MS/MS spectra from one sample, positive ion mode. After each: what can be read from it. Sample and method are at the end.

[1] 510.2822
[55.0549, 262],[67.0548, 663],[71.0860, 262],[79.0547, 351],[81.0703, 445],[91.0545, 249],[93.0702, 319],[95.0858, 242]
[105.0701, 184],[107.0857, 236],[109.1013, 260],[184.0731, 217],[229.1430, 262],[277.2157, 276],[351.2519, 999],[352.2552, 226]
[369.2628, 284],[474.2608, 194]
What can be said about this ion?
Ranked ion formulas (unconfirmed): C28H41NNaO6+, score 0.17. Low-mass fragments fit 109.1013 C8H13+, 107.0857 C8H11+, 105.0701 C8H9+, 95.0858 C7H11+, 93.0702 C7H9+, 91.0545 C7H7+, 81.0703 C6H9+, 79.0547 C6H7+, 71.0860 C5H11+, 67.0548 C5H7+, 55.0549 C4H7+. Often a marker: 91.0545 (benzyl or tropylium); isomers are possible. Observed at 2.6 min.

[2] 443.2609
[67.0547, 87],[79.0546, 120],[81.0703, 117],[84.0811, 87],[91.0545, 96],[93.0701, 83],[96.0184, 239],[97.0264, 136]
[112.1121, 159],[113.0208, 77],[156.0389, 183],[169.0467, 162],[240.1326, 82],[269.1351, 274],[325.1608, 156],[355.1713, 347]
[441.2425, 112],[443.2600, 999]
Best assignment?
Low-mass fragments fit 112.1121 C7H14N+, 93.0701 C7H9+, 91.0545 C7H7+, 84.0811 C5H10N+, 81.0703 C6H9+, 79.0546 C6H7+, 67.0547 C5H7+. Often a marker: 91.0545 (benzyl or tropylium), 84.0811 (lysine or pipecolate immonium); isomers are possible. Observed at 2.6 min.

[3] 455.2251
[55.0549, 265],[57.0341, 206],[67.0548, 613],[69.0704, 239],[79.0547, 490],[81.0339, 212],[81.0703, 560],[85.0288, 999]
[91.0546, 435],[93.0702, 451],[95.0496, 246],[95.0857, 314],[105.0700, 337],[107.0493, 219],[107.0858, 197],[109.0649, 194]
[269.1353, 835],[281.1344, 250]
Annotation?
Low-mass fragments fit 109.0649 C7H9O+, 107.0858 C8H11+, 107.0493 C7H7O+, 105.0700 C8H9+, 95.0857 C7H11+, 95.0496 C6H7O+, 93.0702 C7H9+, 91.0546 C7H7+, 85.0288 C4H5O2+, 81.0703 C6H9+, 81.0339 C5H5O+, 79.0547 C6H7+, 69.0704 C5H9+, 67.0548 C5H7+, 57.0341 C3H5O+, 55.0549 C4H7+. Often a marker: 91.0546 (benzyl or tropylium); isomers are possible. Observed at 2.6 min.

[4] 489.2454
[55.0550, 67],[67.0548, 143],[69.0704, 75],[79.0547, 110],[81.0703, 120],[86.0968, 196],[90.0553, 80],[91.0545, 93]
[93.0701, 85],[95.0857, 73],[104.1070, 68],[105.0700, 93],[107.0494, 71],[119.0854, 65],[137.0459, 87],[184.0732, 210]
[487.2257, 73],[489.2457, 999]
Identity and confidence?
Low-mass fragments fit 137.0459 C5H5N4O+, 119.0854 C9H11+, 107.0494 C7H7O+, 105.0700 C8H9+, 104.1070 C5H14NO+, 95.0857 C7H11+, 93.0701 C7H9+, 91.0545 C7H7+, 90.0553 C3H8NO2+, 86.0968 C5H12N+, 81.0703 C6H9+, 79.0547 C6H7+, 69.0704 C5H9+, 67.0548 C5H7+, 55.0550 C4H7+. Often a marker: 104.1070 (choline), 91.0545 (benzyl or tropylium); isomers are possible. Observed at 2.6 min.

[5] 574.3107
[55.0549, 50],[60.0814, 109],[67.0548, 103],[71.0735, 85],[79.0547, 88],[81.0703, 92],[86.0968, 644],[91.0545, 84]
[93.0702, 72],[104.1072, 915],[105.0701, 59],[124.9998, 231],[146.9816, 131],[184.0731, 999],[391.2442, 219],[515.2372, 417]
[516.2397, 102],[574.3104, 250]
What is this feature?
Tentative composition C26H50NNaO9P+. Likely class: Glycerophospholipids. A better scan would help confirm this. Observed at 2.6 min.
Assigned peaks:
574.3104 C26H50NNaO9P+ (precursor)
515.2372 C23H41NaO9P+ (C3H9N lost)
146.9816 C2H5NaO4P+
105.0701 C8H9+
104.1072 C5H14NO+
93.0702 C7H9+
91.0545 C7H7+
86.0968 C5H12N+
81.0703 C6H9+
79.0547 C6H7+
67.0548 C5H7+
60.0814 C3H10N+
55.0549 C4H7+

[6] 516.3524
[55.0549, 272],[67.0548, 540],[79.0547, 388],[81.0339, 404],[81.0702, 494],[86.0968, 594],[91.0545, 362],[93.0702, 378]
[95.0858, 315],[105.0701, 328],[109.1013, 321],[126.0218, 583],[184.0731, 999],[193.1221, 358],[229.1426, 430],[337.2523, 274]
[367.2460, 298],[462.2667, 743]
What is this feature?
Low-mass fragments fit 109.1013 C8H13+, 105.0701 C8H9+, 95.0858 C7H11+, 93.0702 C7H9+, 91.0545 C7H7+, 86.0968 C5H12N+, 81.0702 C6H9+, 81.0339 C5H5O+, 79.0547 C6H7+, 67.0548 C5H7+, 55.0549 C4H7+. Often a marker: 91.0545 (benzyl or tropylium); isomers are possible. Observed at 2.6 min.

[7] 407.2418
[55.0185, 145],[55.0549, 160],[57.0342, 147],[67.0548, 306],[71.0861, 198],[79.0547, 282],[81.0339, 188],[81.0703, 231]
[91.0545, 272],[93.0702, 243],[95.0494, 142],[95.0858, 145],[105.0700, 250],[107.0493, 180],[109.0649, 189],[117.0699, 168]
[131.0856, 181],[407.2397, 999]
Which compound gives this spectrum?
Tentative composition C21H36NaO6+. A better scan would help confirm this. Observed at 2.6 min.
Assigned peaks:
407.2397 C21H36NaO6+ (precursor)
131.0856 C10H11+
117.0699 C9H9+
109.0649 C7H9O+
107.0493 C7H7O+
105.0700 C8H9+
95.0858 C7H11+
95.0494 C6H7O+
93.0702 C7H9+
91.0545 C7H7+
81.0703 C6H9+
81.0339 C5H5O+
79.0547 C6H7+
71.0861 C5H11+
67.0548 C5H7+
57.0342 C3H5O+
55.0549 C4H7+
55.0185 C3H3O+

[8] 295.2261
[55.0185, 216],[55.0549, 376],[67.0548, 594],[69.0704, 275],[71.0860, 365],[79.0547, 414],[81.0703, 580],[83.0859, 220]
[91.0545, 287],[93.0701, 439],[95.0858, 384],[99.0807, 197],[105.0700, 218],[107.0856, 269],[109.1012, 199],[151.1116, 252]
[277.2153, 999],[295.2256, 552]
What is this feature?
The ion is C18H31O3+. Observed at 2.6 min.
Assigned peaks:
295.2256 C18H31O3+ (precursor)
151.1116 C10H15O+
109.1012 C8H13+
107.0856 C8H11+
105.0700 C8H9+
99.0807 C6H11O+
95.0858 C7H11+
93.0701 C7H9+
91.0545 C7H7+
83.0859 C6H11+
81.0703 C6H9+
79.0547 C6H7+
71.0860 C5H11+
69.0704 C5H9+
67.0548 C5H7+
55.0549 C4H7+
55.0185 C3H3O+

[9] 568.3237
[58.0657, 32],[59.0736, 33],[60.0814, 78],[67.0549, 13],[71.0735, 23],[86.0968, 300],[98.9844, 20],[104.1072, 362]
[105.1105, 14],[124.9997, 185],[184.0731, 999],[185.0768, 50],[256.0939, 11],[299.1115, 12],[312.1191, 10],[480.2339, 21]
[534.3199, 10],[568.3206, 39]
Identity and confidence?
Tentatively the lipid PC 18:1;O2 (C26H50NO10P, [M+H]+). Observed at 2.6 min.
Assigned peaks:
568.3206 C26H51NO10P+ (precursor)
184.0731 C5H15NO4P+
124.9997 C2H6O4P+
104.1072 C5H14NO+
86.0968 C5H12N+
60.0814 C3H10N+

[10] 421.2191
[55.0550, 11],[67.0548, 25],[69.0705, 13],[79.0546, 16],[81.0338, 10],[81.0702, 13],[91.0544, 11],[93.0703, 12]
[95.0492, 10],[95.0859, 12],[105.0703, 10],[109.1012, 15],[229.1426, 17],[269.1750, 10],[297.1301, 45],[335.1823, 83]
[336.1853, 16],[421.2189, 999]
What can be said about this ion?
C21H34NaO7+; most likely C21H34O7 as [M+Na]+. No structure assigned. Observed at 2.6 min.
Assigned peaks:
421.2189 C21H34NaO7+ (precursor)
335.1823 C17H28NaO5+ (C4H6O2 lost)
269.1750 C15H25O4+
109.1012 C8H13+
105.0703 C8H9+
95.0859 C7H11+
95.0492 C6H7O+
93.0703 C7H9+
91.0544 C7H7+
81.0702 C6H9+
81.0338 C5H5O+
79.0546 C6H7+
69.0705 C5H9+
67.0548 C5H7+
55.0550 C4H7+

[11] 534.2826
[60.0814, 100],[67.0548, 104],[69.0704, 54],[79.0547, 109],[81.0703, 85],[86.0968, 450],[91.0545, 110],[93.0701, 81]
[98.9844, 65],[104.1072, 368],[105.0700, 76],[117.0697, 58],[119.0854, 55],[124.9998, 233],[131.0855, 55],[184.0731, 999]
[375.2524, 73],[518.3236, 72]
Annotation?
Ranked ion formulas (unconfirmed): C25H45NO9P+, score 0.41. Low-mass fragments fit 131.0855 C10H11+, 119.0854 C9H11+, 117.0697 C9H9+, 105.0700 C8H9+, 104.1072 C5H14NO+, 93.0701 C7H9+, 91.0545 C7H7+, 86.0968 C5H12N+, 81.0703 C6H9+, 79.0547 C6H7+, 69.0704 C5H9+, 67.0548 C5H7+, 60.0814 C3H10N+. Often a marker: 104.1072 (choline); isomers are possible. Observed at 2.6 min.

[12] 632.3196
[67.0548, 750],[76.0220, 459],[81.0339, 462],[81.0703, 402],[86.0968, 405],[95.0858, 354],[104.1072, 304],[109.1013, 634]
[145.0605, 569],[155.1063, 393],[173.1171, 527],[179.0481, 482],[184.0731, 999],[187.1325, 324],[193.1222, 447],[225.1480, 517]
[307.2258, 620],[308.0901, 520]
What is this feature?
Low-mass fragments fit 145.0605 C5H9N2O3+, 109.1013 C8H13+, 104.1072 C5H14NO+, 95.0858 C7H11+, 86.0968 C5H12N+, 81.0703 C6H9+, 81.0339 C5H5O+, 67.0548 C5H7+. Often a marker: 104.1072 (choline); isomers are possible. Observed at 2.7 min.

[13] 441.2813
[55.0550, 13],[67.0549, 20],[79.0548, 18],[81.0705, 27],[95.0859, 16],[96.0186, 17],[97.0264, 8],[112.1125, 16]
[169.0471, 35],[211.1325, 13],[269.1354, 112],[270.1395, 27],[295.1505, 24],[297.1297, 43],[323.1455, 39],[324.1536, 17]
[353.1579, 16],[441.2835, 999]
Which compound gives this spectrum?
C22H42NaO7+; most likely C22H42O7 as [M+Na]+. No structure assigned. Another ion of the same compound would help confirm this. Observed at 2.7 min.
Assigned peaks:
441.2835 C22H42NaO7+ (precursor)
269.1354 C12H22NaO5+
211.1325 C12H19O3+
169.0471 C6H10NaO4+
97.0264 C3H6NaO2+
95.0859 C7H11+
81.0705 C6H9+
79.0548 C6H7+
67.0549 C5H7+
55.0550 C4H7+

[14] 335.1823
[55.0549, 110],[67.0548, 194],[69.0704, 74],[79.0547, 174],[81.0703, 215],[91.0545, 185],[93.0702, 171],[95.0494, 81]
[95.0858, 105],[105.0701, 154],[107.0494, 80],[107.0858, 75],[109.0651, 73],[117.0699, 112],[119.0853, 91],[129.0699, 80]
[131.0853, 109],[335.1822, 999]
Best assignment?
Ranked ion formulas (unconfirmed): C17H28NaO5+, score 0.12. Low-mass fragments fit 131.0853 C10H11+, 129.0699 C10H9+, 119.0853 C9H11+, 117.0699 C9H9+, 109.0651 C7H9O+, 107.0858 C8H11+, 107.0494 C7H7O+, 105.0701 C8H9+, 95.0858 C7H11+, 95.0494 C6H7O+, 93.0702 C7H9+, 91.0545 C7H7+, 81.0703 C6H9+, 79.0547 C6H7+, 69.0704 C5H9+, 67.0548 C5H7+, 55.0549 C4H7+. Often a marker: 91.0545 (benzyl or tropylium); isomers are possible. Observed at 2.7 min.

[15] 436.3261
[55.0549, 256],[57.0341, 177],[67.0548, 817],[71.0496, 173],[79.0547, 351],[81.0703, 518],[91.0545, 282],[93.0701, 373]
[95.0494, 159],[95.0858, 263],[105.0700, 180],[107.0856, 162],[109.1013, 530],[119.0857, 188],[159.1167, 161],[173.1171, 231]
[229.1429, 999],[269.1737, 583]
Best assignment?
C22H46NO7+; most likely C22H42O7 as [M+NH4]+. No structure assigned. Observed at 2.7 min.
Assigned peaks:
229.1429 C12H21O4+
173.1171 C9H17O3+
159.1167 C12H15+
119.0857 C9H11+
109.1013 C8H13+
107.0856 C8H11+
105.0700 C8H9+
95.0858 C7H11+
95.0494 C6H7O+
93.0701 C7H9+
91.0545 C7H7+
81.0703 C6H9+
79.0547 C6H7+
71.0496 C4H7O+
67.0548 C5H7+
57.0341 C3H5O+
55.0549 C4H7+

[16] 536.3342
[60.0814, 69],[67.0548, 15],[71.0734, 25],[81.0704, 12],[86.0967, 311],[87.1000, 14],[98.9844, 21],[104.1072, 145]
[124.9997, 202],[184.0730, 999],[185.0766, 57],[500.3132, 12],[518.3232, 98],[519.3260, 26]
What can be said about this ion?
C26H51NO8P+; most likely C26H50NO8P as [M+H]+. No structure assigned. Likely class: Glycerophospholipids. Observed at 2.7 min.
Assigned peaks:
518.3232 C26H49NO7P+ (H2O lost)
184.0730 C5H15NO4P+
124.9997 C2H6O4P+
104.1072 C5H14NO+
86.0967 C5H12N+
60.0814 C3H10N+

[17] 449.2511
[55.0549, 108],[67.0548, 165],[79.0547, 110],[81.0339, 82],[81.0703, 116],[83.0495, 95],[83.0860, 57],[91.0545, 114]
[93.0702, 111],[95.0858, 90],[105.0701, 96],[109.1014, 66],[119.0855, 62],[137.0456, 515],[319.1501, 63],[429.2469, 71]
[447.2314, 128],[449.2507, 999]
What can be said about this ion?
Precursor loses HF to 429.2469. Low-mass fragments fit 119.0855 C9H11+, 109.1014 C8H13+, 105.0701 C8H9+, 95.0858 C7H11+, 93.0702 C7H9+, 91.0545 C7H7+, 83.0860 C6H11+, 83.0495 C5H7O+, 81.0703 C6H9+, 81.0339 C5H5O+, 79.0547 C6H7+, 67.0548 C5H7+, 55.0549 C4H7+. Often a marker: 91.0545 (benzyl or tropylium); isomers are possible. Observed at 2.7 min.

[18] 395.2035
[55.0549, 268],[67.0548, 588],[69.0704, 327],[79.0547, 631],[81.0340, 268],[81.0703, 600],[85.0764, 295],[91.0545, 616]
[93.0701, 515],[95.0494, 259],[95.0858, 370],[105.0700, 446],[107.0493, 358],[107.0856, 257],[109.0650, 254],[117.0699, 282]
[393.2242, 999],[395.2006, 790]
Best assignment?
Low-mass fragments fit 117.0699 C9H9+, 109.0650 C7H9O+, 107.0856 C8H11+, 107.0493 C7H7O+, 105.0700 C8H9+, 95.0858 C7H11+, 95.0494 C6H7O+, 93.0701 C7H9+, 91.0545 C7H7+, 85.0764 C4H9N2+, 81.0703 C6H9+, 81.0340 C5H5O+, 79.0547 C6H7+, 69.0704 C5H9+, 67.0548 C5H7+, 55.0549 C4H7+. Often a marker: 91.0545 (benzyl or tropylium); isomers are possible. Observed at 2.7 min.

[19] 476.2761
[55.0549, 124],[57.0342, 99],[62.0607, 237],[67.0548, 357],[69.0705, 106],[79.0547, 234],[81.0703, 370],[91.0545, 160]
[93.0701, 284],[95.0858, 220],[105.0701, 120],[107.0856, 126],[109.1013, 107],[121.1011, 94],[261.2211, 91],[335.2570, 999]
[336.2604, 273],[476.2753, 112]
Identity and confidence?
The ion is C23H43NO7P+. Likely class: Glycerophospholipids. Observed at 2.7 min.
Assigned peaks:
476.2753 C23H43NO7P+ (precursor)
261.2211 C18H29O+
109.1013 C8H13+
107.0856 C8H11+
105.0701 C8H9+
95.0858 C7H11+
93.0701 C7H9+
91.0545 C7H7+
81.0703 C6H9+
79.0547 C6H7+
69.0705 C5H9+
67.0548 C5H7+
62.0607 C2H8NO+
57.0342 C3H5O+
55.0549 C4H7+

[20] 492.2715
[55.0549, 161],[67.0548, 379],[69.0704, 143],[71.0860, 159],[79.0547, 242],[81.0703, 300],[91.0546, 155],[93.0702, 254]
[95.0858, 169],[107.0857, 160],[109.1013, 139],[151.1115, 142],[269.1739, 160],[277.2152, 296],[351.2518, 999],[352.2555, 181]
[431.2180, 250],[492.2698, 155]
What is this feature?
Tentative composition C23H43NO8P+. Observed at 2.7 min.
Assigned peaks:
492.2698 C23H43NO8P+ (precursor)
151.1115 C10H15O+
109.1013 C8H13+
107.0857 C8H11+
95.0858 C7H11+
93.0702 C7H9+
91.0546 C7H7+
81.0703 C6H9+
79.0547 C6H7+
71.0860 C5H11+
69.0704 C5H9+
67.0548 C5H7+
55.0549 C4H7+

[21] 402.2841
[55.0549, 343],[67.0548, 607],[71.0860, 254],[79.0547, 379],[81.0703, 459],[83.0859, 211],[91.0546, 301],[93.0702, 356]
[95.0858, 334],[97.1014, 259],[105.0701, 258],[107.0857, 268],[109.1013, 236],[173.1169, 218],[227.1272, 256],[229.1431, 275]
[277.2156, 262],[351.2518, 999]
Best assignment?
The ion is C21H40NO6+. Observed at 2.7 min.
Assigned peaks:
277.2156 C18H29O2+
229.1431 C12H21O4+
227.1272 C12H19O4+
173.1169 C9H17O3+
109.1013 C8H13+
107.0857 C8H11+
105.0701 C8H9+
97.1014 C7H13+
95.0858 C7H11+
93.0702 C7H9+
91.0546 C7H7+
83.0859 C6H11+
81.0703 C6H9+
79.0547 C6H7+
71.0860 C5H11+
67.0548 C5H7+
55.0549 C4H7+

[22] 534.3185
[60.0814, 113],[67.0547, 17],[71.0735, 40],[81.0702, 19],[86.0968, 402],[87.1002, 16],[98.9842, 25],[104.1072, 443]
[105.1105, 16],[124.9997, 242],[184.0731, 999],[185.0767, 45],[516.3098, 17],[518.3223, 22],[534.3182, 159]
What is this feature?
Likely the lipid PC 18:2 (C26H48NO8P, [M+H]+). Observed at 2.7 min.
Assigned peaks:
534.3182 C26H49NO8P+ (precursor)
184.0731 C5H15NO4P+
124.9997 C2H6O4P+
104.1072 C5H14NO+
86.0968 C5H12N+
60.0814 C3H10N+

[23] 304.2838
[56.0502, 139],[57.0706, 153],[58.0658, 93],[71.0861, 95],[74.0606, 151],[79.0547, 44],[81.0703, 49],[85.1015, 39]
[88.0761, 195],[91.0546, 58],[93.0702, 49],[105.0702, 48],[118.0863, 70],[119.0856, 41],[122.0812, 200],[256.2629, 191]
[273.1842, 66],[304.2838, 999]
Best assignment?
Tentatively N,N-bis(2-hydroxyethyl)tridecan-1-amine oxide, CCCCCCCCCCCCC[N+]([O-])(CCO)CCO or a related isomer (C17H37NO3, [M+H]+). Observed at 2.7 min.
Chance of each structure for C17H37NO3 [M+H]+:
0.59 N,N-bis(2-hydroxyethyl)tridecan-1-amine oxide, CCCCCCCCCCCCC[N+]([O-])(CCO)CCO
0.41 not listed
Assigned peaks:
304.2838 C17H38NO3+ (precursor)
256.2629 C16H34NO+ (CH4O2 lost)
122.0812 C4H12NO3+
119.0856 C9H11+
118.0863 C5H12NO2+
105.0702 C8H9+
93.0702 C7H9+
91.0546 C7H7+
88.0761 C4H10NO+
85.1015 C6H13+
81.0703 C6H9+
79.0547 C6H7+
74.0606 C3H8NO+
71.0861 C5H11+
58.0658 C3H8N+
57.0706 C4H9+
56.0502 C3H6N+

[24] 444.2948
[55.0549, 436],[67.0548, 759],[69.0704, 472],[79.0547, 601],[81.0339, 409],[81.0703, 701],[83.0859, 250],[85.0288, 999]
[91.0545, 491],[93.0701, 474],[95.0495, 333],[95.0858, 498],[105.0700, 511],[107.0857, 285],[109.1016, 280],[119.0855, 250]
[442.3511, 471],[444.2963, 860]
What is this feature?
Tentative composition C23H42NO7+. Observed at 2.7 min.
Assigned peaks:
444.2963 C23H42NO7+ (precursor)
119.0855 C9H11+
109.1016 C8H13+
107.0857 C8H11+
105.0700 C8H9+
95.0858 C7H11+
95.0495 C6H7O+
93.0701 C7H9+
91.0545 C7H7+
85.0288 C4H5O2+
83.0859 C6H11+
81.0703 C6H9+
81.0339 C5H5O+
79.0547 C6H7+
69.0704 C5H9+
67.0548 C5H7+
55.0549 C4H7+

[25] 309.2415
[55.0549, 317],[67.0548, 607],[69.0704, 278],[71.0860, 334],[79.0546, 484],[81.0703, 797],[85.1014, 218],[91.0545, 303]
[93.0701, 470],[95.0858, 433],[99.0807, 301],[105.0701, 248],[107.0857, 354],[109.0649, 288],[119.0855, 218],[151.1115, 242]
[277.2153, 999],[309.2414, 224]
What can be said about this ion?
The ion is C19H33O3+. Likely class: Fatty Acyls. Observed at 2.8 min.
Assigned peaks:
309.2414 C19H33O3+ (precursor)
151.1115 C10H15O+
119.0855 C9H11+
109.0649 C7H9O+
107.0857 C8H11+
105.0701 C8H9+
99.0807 C6H11O+
95.0858 C7H11+
93.0701 C7H9+
91.0545 C7H7+
85.1014 C6H13+
81.0703 C6H9+
79.0546 C6H7+
71.0860 C5H11+
69.0704 C5H9+
67.0548 C5H7+
55.0549 C4H7+

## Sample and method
Species: Mus musculus
Instrument: Q Exactive Plus
Preparation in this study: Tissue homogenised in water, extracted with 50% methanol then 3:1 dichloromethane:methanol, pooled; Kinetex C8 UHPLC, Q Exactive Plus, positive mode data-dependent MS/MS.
Health: healthy
Treatment: uninfected, no treatment
Strain: C3H/HeJ
Time: 17 days after infection
Material: oesophagus
Method: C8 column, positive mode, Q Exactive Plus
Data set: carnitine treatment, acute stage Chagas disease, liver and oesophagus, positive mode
